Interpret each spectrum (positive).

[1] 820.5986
89.060	100	C4H9O2+
85.101	74	C6H13+
133.086	57	C6H13O3+
87.044	17	C4H7O2+
177.112	14	C8H17O4+
141.164	9	C10H21+
820.603	9	C40H86NO15+ (precursor)
117.091	8	C6H13O2+
547.330	6	C24H51O13+
97.101	6	C7H13+
99.117	6	C7H15+
83.086	5	C6H11+
131.070	5	C6H11O3+
175.097	4
111.117	3
227.128	3
125.096	3
221.139	3
447.339	3
109.101	2
503.305	2
257.247	2
107.070	2
283.171	2
484.178	2
103.075	2
370.228	2
645.383	2
Call: C40H86NO15+; most likely C40H82O15 as [M+NH4]+. No structure assigned. (p = 0.84). Eluted at 6.4 min.
Possible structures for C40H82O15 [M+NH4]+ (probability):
- 0.30 CCCCCCCCCCCCOCCOCCOCCOCCOCCOCCOCCOCCOCCOCCOCCOCCOCCOCCO
- 0.70 other

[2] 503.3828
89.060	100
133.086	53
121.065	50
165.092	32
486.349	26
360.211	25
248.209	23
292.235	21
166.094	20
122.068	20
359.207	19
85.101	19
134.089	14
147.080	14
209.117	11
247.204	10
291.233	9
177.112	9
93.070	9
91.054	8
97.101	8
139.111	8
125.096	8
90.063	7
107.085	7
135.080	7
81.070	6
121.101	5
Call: Fragments with one fitting formula: 165.092 C10H13O2+, 139.111 C9H15O+, 133.086 C6H13O3+, 121.101 C9H13+, 121.065 C8H9O+, 107.085 C8H11+, 97.101 C7H13+, 93.070 C7H9+, 91.054 C7H7+, 89.060 C4H9O2+, 85.101 C6H13+, 81.070 C6H9+. Eluted at 6.4 min.

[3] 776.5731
89.060	100	C4H9O2+
85.101	88	C6H13+
133.086	56	C6H13O3+
87.044	19	C4H7O2+
177.112	16	C8H17O4+
503.306	9	C22H47O12+
117.091	7	C6H13O2+
776.575	7	C38H82NO14+ (precursor)
141.163	7	C10H21+
83.086	6	C6H11+
99.117	5	C7H15+
97.101	5	C7H13+
131.070	5	C6H11O3+
175.096	3
221.138	2
111.117	2
101.096	2
227.127	2
459.278	2
561.348	2
199.205	2
447.347	2
125.096	2
107.085	1
107.070	1
265.164	1
95.085	1
109.102	1
Call: C38H82NO14+; most likely C38H78O14 as [M+NH4]+. No structure assigned. Likely class: Organooxygen compounds. (p = 0.88). Eluted at 6.4 min.
Possible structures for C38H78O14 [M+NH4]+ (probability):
- 0.30 CCCCCCCCCCCCOCCOCCOCCOCCOCCOCCOCCOCCOCCOCCOCCOCCOCCO
- 0.70 other

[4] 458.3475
121.065	100	C8H9O+
315.180	98	C16H27O6+
89.060	89
133.086	58
165.091	53	C10H13O2+
441.320	31	C25H45O6+
85.101	26	C6H13+
247.205	24	C17H27O+
209.117	21	C12H17O3+
291.231	21
147.080	15	C10H11O+
93.070	12	C7H9+
177.112	9
91.054	6	C7H7+
227.127	6	C12H19O4+
149.096	5	C10H13O+
135.080	5
87.044	4	C4H7O2+
271.154	4	C14H23O5+
163.112	3
95.049	3
135.117	2
119.086	2
119.049	2
447.343	2
105.070	2
335.255	2
107.070	2
Call: Tentatively CCCCCCCCCc1ccc(OCCOCCOCCOCCOCCO)cc1 or a related isomer (C25H44O6, [M+NH4]+). Likely class: Benzene and substituted derivatives. (p = 0.51). Eluted at 6.4 min.
Possible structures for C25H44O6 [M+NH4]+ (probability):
- 0.28 CCCCCCC(C)(C)c1ccc(OCCOCCOCCOCCOCCO)cc1
- 0.14 CCCCCCCCCc1ccc(OCCOCCOCCOCCOCCO)cc1
- 0.58 other

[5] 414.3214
271.154	100	C14H23O5+
121.065	92	C8H9O+
89.060	58
165.091	53	C10H13O2+
133.086	23
85.101	23	C6H13+
93.070	14	C7H9+
209.117	12	C12H17O3+
247.205	9
397.295	9	C23H41O5+
147.080	8	C10H11O+
291.231	6
177.112	5
183.101	4	C10H15O3+
91.054	3
95.049	3
163.112	3
119.049	2
227.127	2
149.096	2
135.081	2
186.148	1
119.085	1
103.054	1
87.044	1
263.055	1
Call: C23H44NO5+; most likely C23H40O5 as [M+NH4]+. No structure assigned. (p = 1.00). Eluted at 6.4 min.
Possible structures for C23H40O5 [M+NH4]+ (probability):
- 0.30 CCCCCCC(C)(C)c1ccc(OCCOCCOCCOCCO)cc1
- 0.70 other

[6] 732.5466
89.060	100	C4H9O2+
85.101	96	C6H13+
133.086	57	C6H13O3+
177.112	18	C8H17O4+
87.044	15	C4H7O2+
459.279	11	C20H43O11+
141.164	11	C10H21+
117.091	10	C6H13O2+
732.546	9	C36H78NO13+ (precursor)
99.117	8	C7H15+
97.101	5	C7H13+
83.085	5	C6H11+
131.070	5	C6H11O3+
175.097	4	C8H15O4+
221.138	4
199.205	3
111.117	3
447.348	2
139.148	2
227.128	2
517.323	2
125.096	2
101.096	2
283.175	2
125.132	2
257.248	2
715.518	2
107.070	2
Call: Tentatively CCCCCCCCCCCCOCCOCCOCCOCCOCCOCCOCCOCCOCCOCCOCCOCCO or a related isomer (C36H74O13, [M+NH4]+). Likely class: Organooxygen compounds. (p = 0.53). Eluted at 6.4 min.
Possible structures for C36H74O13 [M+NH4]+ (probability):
- 0.53 CCCCCCCCCCCCOCCOCCOCCOCCOCCOCCOCCOCCOCCOCCOCCOCCO
- 0.47 other

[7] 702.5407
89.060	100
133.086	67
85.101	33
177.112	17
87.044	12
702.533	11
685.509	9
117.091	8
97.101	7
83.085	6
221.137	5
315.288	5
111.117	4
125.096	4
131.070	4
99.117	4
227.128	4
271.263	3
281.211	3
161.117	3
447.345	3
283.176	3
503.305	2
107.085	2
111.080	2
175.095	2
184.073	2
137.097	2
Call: Fragments with one fitting formula: 133.086 C6H13O3+, 117.091 C6H13O2+, 97.101 C7H13+, 89.060 C4H9O2+, 87.044 C4H7O2+, 85.101 C6H13+, 83.085 C6H11+. Eluted at 6.4 min.

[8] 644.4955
85.101	100	C6H13+
89.060	89	C4H9O2+
133.086	59	C6H13O3+
177.112	16	C8H17O4+
371.227	16	C16H35O9+
87.044	12	C4H7O2+
99.117	11	C7H15+
141.163	11	C10H21+
117.091	8	C6H13O2+
644.492	7	C32H70NO11+ (precursor)
97.101	6	C7H13+
83.086	6	C6H11+
131.070	4
429.270	3
111.117	3
257.247	3
199.206	3
221.139	3
101.096	3
139.148	3
283.176	3
447.347	3
327.201	2
175.096	2
627.467	2
469.297	2
353.218	2
239.149	2
Call: Tentatively CCCCCCCCCCCCOCCOCCOCCOCCOCCOCCOCCOCCOCCOCCO or a related isomer (C32H66O11, [M+NH4]+). Likely class: Organooxygen compounds. (p = 0.52). Eluted at 6.5 min.

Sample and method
Organism listed for the study: Homo sapiens
Mass spectrometer: Q Exactive
Sample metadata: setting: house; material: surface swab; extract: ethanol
Data set: Homechem LCMS data
